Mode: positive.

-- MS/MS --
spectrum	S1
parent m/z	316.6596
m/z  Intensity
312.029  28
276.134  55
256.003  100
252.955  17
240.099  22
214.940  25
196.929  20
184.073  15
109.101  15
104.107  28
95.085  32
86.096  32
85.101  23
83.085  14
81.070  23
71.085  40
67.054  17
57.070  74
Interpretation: Small ions: 104.107 C5H14NO+, 95.085 C7H11+, 86.096 C5H12N+, 71.085 C5H11+, 57.070 C4H9+. It comes off at 7.6 min.

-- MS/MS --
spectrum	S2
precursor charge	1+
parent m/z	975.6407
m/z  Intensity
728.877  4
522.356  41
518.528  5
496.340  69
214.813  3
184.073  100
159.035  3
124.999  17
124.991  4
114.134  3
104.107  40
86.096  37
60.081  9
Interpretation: Small ions: 104.107 C5H14NO+, 86.096 C5H12N+, 60.081 C3H10N+. It comes off at 7.6 min.

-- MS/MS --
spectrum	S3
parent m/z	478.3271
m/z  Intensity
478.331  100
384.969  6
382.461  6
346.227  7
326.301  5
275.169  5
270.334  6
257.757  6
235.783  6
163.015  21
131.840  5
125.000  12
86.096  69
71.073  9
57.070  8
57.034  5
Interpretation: Small ions: 86.096 C5H12N+, 57.070 C4H9+, 57.034 C3H5O+. It comes off at 7.6 min.

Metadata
Source: Mus musculus
MS platform: Q Exactive
Data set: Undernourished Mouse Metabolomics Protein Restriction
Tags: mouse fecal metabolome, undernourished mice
